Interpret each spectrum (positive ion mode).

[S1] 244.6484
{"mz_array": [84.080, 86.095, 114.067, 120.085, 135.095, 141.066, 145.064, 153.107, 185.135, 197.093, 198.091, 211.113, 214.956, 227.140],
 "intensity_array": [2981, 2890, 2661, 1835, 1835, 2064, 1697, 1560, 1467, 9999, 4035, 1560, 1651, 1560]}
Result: No annotation. Eluted at 1.0 min.

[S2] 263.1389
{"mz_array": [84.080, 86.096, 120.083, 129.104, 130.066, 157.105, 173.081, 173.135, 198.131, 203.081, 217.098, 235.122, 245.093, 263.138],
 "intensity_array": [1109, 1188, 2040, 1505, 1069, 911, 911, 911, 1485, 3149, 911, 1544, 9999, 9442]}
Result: Tentative composition C14H19N2O3+. A better scan would help confirm this. Eluted at 1.1 min.

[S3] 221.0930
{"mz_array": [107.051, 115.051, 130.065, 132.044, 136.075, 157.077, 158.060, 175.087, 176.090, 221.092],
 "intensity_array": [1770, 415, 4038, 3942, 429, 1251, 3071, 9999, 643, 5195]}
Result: Tentatively Oxindolylalanine, NC(CC1C(=O)Nc2ccccc21)C(=O)O (C11H12N2O3, [M+H]+). Eluted at 0.5 min.
Fragment ions: 115.051 = C4H7N2O2+; 130.065 = C9H8N+ (loss of C2H5NO3); 132.044 = C8H6NO+ (loss of C3H7NO2); 136.075 = C8H10NO+ (loss of C3H3NO2); 158.060 = C10H8NO+ (loss of CH5NO2); 175.087 = C10H11N2O+ (loss of CH2O2); 221.092 = C11H13N2O3+ (precursor)
Structure candidates for C11H12N2O3 [M+H]+, most likely first: Oxindolylalanine, NC(CC1C(=O)Nc2ccccc21)C(=O)O, p=60%; O=C(O)C1CC2c3ccccc3NOC2N1, p=4%; 2-(3-amino-2-oxo-3,4-dihydro-1H-quinolin-4-yl)acetic acid, NC1C(=O)Nc2ccccc2C1CC(=O)O, p=4%; O=C(O)C1CC2(O)c3ccccc3NC2N1, p=3%; something else, p=29%

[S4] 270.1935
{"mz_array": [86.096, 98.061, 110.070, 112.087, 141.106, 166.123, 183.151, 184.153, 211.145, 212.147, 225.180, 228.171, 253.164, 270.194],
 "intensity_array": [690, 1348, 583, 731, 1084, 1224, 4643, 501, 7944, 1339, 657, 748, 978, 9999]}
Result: Tentative composition C12H24N5O2+. A better scan would help confirm this. Eluted at 0.7 min.

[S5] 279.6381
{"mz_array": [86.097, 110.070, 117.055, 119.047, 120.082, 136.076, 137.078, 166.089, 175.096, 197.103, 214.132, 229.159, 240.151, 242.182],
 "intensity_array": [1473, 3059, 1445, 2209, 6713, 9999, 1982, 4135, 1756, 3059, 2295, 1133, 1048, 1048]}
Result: Unknown. Eluted at 0.9 min.

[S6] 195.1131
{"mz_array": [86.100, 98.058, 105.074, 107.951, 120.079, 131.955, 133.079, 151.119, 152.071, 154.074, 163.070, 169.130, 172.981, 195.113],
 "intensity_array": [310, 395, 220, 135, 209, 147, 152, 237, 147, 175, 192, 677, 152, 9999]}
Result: Composition C10H15N2O2+; not identified further. A better scan would help confirm this. Eluted at 0.9 min.

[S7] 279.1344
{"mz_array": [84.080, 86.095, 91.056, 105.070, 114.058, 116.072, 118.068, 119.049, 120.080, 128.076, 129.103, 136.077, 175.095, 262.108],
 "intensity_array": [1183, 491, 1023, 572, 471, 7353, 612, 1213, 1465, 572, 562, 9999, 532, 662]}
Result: Composition C14H19N2O4+; not identified further. A better scan would help confirm this. Eluted at 0.6 min.

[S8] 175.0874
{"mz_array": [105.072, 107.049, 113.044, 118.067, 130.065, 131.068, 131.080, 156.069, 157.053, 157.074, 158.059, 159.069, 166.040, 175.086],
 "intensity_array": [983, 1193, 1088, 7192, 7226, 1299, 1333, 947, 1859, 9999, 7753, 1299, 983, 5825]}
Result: Likely formula C10H10N2O ([M+H]+, ion C10H11N2O+). A better scan would help confirm this. Eluted at 0.8 min.
Fragment ions: 107.049 = C7H7O+ (loss of C3H4N2); 130.065 = C9H8N+ (loss of CH3NO); 157.074 = C10H9N2+ (loss of H2O); 158.059 = C10H8NO+ (loss of NH3); 175.086 = C10H11N2O+ (precursor)

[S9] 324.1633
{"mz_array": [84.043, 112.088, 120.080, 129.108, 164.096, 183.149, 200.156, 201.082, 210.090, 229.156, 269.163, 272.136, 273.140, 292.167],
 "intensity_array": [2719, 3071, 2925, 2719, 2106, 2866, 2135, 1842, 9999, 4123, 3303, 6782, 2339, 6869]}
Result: No annotation. Eluted at 0.7 min.

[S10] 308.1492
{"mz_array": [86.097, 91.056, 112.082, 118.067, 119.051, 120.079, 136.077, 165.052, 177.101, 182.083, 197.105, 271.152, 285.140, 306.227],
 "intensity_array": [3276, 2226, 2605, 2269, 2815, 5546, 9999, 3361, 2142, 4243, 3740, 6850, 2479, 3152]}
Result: Likely formula C16H21NO5 ([M+H]+, ion C16H22NO5+). Much of the strong signal is not assigned to this ion. Eluted at 1.0 min.

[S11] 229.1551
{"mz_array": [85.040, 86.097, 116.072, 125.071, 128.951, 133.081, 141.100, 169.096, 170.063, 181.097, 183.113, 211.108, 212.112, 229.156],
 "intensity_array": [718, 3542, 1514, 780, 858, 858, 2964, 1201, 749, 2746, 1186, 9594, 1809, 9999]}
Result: Composition C11H21N2O3+; not identified further. A better scan would help confirm this. Eluted at 0.7 min.

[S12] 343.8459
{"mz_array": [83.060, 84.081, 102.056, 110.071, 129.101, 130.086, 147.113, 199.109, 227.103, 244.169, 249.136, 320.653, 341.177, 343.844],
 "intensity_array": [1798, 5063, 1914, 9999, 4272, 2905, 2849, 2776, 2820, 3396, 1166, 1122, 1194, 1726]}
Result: Low-mass fragments fit 84.081 C5H10N+, 83.060 C4H7N2+. Commonly read as 84.081 (lysine or pipecolate immonium), though other structures fit. Eluted at 0.7 min.

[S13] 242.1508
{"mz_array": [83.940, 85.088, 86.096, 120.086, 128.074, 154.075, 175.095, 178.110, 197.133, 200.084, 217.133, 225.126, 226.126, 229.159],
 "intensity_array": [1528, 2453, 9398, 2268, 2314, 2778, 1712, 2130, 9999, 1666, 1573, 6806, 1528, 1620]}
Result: Composition C11H20N3O3+; not identified further. A better scan would help confirm this. Much of the strong signal is not assigned to this ion. Eluted at 1.1 min.

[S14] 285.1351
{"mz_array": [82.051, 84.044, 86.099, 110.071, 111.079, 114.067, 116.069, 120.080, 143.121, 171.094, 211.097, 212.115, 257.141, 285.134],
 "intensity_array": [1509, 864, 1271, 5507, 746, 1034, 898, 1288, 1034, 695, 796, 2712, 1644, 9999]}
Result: Tentative composition C15H17N4O2+. Eluted at 0.8 min.
Fragment ions: 84.044 = C4H6NO+; 110.071 = C5H8N3+; 114.067 = C4H8N3O+; 116.069 = C5H10NO2+; 211.097 = C12H11N4+ (loss of C3H6O2); 257.141 = C14H17N4O+ (loss of CO); 285.134 = C15H17N4O2+ (precursor)
Structure candidates for C15H16N4O2 [M+H]+, most likely first: CYCLO(-HIS-PHE), O=C1NC(Cc2cnc[nH]2)C(=O)NC1Cc1ccccc1, p=44%; something else, p=56%

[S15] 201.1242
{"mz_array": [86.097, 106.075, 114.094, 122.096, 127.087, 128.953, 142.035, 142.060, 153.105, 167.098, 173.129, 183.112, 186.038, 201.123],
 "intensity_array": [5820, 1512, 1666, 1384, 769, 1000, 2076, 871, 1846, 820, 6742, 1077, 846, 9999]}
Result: Tentative composition C9H17N2O3+. Eluted at 0.6 min.
Fragment ions: 86.097 = C5H12N+; 122.096 = C8H12N+ (loss of CH5NO3); 127.087 = C6H11N2O+ (loss of C3H6O2); 173.129 = C8H17N2O2+ (loss of CO); 183.112 = C9H15N2O2+ (loss of H2O); 201.123 = C9H17N2O3+ (precursor)
Structure candidates for C9H16N2O3 [M+H]+, most likely first: CC(C)CC1N=C(O)C(CO)N=C1O, p=14%; Cyclo-(Ile-Ser), CCC(C)C1NC(=O)C(CO)NC1=O, p=6%; something else, p=80%

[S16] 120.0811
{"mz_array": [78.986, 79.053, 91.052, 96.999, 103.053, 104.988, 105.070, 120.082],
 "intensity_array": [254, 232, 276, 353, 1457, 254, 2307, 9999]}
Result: Composition C8H10N+; not identified further. A better scan would help confirm this. Eluted at 0.6 min.

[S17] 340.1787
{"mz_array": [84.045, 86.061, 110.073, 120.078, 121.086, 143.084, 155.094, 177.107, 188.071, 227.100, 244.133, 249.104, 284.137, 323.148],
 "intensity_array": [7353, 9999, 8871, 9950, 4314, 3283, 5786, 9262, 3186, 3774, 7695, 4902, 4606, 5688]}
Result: [M+H]+ of C18H21N5O2; a weak lead is Alogliptin, Cn1c(=O)cc(N2CCCC(N)C2)n(Cc2ccccc2C#N)c1=O or something close to it. A better scan would help confirm this. Eluted at 0.9 min.
Fragment ions: 84.045 = C4H6NO+; 86.061 = C4H8NO+; 143.084 = C11H11+; 188.071 = C11H10NO2+; 244.133 = C15H18NO2+ (loss of C3H4N4); 284.137 = C16H18N3O2+ (loss of C2H4N2); 323.148 = C18H19N4O2+ (loss of NH3)
Structure candidates for C18H21N5O2 [M+H]+, most likely first: Alogliptin, Cn1c(=O)cc(N2CCCC(N)C2)n(Cc2ccccc2C#N)c1=O, p=38%; something else, p=62%

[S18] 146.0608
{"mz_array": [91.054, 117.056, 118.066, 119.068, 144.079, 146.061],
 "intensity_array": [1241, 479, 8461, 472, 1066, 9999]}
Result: Composition C9H8NO+; not identified further. A better scan would help confirm this. Eluted at 0.8 min.
Fragment ions: 91.054 = C7H7+ (loss of C2HNO); 118.066 = C8H8N+ (loss of CO); 146.061 = C9H8NO+ (precursor)

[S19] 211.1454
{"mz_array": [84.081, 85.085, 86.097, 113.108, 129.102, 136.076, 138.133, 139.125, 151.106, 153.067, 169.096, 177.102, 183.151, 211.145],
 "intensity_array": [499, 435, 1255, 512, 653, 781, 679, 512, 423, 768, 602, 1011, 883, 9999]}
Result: Tentative composition C11H19N2O2+. A better scan would help confirm this. Eluted at 0.7 min.

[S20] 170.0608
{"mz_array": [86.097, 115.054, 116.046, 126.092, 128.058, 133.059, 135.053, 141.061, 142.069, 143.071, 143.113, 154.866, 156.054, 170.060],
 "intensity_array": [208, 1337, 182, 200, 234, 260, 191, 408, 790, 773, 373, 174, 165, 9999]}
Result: Tentative composition C11H8NO+. A better scan would help confirm this. Eluted at 0.8 min.

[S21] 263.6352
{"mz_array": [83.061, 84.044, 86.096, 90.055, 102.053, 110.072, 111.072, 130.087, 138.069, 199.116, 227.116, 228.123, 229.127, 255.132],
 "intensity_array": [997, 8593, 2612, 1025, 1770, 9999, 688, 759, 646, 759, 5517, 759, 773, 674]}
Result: Not annotated. Eluted at 0.6 min.

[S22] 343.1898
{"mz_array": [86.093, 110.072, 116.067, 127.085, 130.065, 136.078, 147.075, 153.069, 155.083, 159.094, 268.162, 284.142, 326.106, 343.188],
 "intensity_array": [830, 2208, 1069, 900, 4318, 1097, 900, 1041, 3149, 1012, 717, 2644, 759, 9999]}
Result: Tentative composition C17H23N6O2+. A better scan would help confirm this. Eluted at 0.9 min.

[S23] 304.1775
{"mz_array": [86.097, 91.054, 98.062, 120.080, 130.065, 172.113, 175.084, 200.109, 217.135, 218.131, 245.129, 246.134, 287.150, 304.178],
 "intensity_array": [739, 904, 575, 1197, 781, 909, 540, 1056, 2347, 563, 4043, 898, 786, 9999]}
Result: Likely N=C(N)NCCCC1NC(=O)C(Cc2ccccc2)NC1=O or a close isomer (C15H21N5O2, [M+H]+). Class: Carboxylic acids and derivatives. Eluted at 0.8 min.
Fragment ions: 86.097 = C5H12N+; 91.054 = C7H7+; 130.065 = C9H8N+; 175.084 = C8H9N5+•; 245.129 = C14H17N2O2+ (loss of CH5N3); 287.150 = C15H19N4O2+ (loss of NH3); 304.178 = C15H22N5O2+ (precursor)
Structure candidates for C15H21N5O2 [M+H]+, most likely first: N=C(N)NCCCC1NC(=O)C(Cc2ccccc2)NC1=O, p=76%; something else, p=24%

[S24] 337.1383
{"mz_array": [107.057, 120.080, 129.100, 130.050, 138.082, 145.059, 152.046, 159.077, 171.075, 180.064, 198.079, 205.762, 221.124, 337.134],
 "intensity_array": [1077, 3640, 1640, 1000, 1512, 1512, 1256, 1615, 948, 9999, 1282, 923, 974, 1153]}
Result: No confident match or formula. Eluted at 1.1 min.

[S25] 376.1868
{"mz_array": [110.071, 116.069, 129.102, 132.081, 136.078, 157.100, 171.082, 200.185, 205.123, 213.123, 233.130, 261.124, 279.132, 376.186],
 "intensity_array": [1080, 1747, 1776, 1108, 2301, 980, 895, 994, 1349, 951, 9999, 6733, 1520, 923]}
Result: Tentative composition C19H26N3O5+. Eluted at 1.0 min.
Fragment ions: 110.071 = C5H8N3+; 116.069 = C5H10NO2+; 129.102 = C6H13N2O+; 132.081 = C9H10N+; 157.100 = C12H13+; 205.123 = C13H17O2+; 213.123 = C10H17N2O3+; 233.130 = C18H17+; 261.124 = C14H17N2O3+; 279.132 = C14H19N2O4+ (loss of C5H7NO); 376.186 = C19H26N3O5+ (precursor)
Structure candidates for C19H25N3O5 [M+H]+, most likely first: Pro-Tyr-Pro, O=C(NC(Cc1ccc(O)cc1)C(=O)N1CCCC1C(=O)O)C1CCCN1, p=19%; Tyr-Pro-Pro, NC(Cc1ccc(O)cc1)C(=O)N1CCCC1C(=O)N1CCCC1C(=O)O, p=15%; O=C(NC(Cc1cccc(O)c1)C(=O)N1CCCC1C(=O)O)C1CCCN1 (in silico), p=3%; O=C(NC(Cc1ccccc1O)C(=O)N1CCCC1C(=O)O)C1CCCN1 (in silico), p=3%; something else, p=60%

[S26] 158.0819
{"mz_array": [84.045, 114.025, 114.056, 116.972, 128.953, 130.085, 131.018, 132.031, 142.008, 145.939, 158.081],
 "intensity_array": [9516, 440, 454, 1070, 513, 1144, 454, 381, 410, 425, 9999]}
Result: Likely formula C7H11NO3 ([M+H]+, ion C7H12NO3+). A better scan would help confirm this. Eluted at 1.0 min.
Fragment ions: 84.045 = C4H6NO+ (loss of C3H6O2); 130.085 = C6H12NO2+ (loss of CO); 158.081 = C7H12NO3+ (precursor)
Structure candidates for C7H11NO3 [M+H]+, most likely first: ethyl (2R)-5-hydroxy-3,4-dihydro-2H-pyrrole-2-carboxylate, CCOC(=O)C1CCC(=O)N1, p=20%; something else, p=80%

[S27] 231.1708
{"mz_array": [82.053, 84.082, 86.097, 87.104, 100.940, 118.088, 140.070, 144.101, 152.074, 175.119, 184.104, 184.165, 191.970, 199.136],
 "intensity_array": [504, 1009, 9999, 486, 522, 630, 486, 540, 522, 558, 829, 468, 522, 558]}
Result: Likely formula C11H22N2O3 ([M+H]+, ion C11H23N2O3+). Class: Carboxylic acids and derivatives. Eluted at 0.7 min.
Fragment ions: 86.097 = C5H12N+; 144.101 = C7H14NO2+ (loss of C4H9NO)

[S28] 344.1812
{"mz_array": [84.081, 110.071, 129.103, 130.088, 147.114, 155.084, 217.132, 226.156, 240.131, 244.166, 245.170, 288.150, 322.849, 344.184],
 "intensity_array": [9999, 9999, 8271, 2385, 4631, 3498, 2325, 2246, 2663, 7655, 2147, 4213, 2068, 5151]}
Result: Low-mass fragments fit 129.103 C6H13N2O+, 84.081 C5H10N+. Commonly read as 84.081 (lysine or pipecolate immonium), though other structures fit. Ranked ion formulas (unconfirmed): C15H26N3O6+ (score 0.15, explains 66%). Eluted at 0.7 min.

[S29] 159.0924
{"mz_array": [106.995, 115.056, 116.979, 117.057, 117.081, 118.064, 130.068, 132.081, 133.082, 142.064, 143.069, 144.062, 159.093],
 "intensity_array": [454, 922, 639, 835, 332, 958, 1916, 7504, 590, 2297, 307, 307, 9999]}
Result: Precursor loses HCN to 132.081. Ranked ion formulas (unconfirmed): C10H11N2+ (score 0.99, explains 42%). The first would be C10H10N2 as [M+H]+. If C10H11N2+: peaks explained: 142.064 C10H8N+, 132.081 C9H10N+, 118.064 C8H8N+. Eluted at 0.8 min.

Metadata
Organism listed for the study: Homo sapiens
MS platform: maXis
Medium: reinforced clostridial medium
Strain: Neisseria flavescens SK114
Extract: SPE, 100% methanol elution
Material: culture supernatant
Method: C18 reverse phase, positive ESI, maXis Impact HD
Setting: aerobic
Title: HMP cultures full set
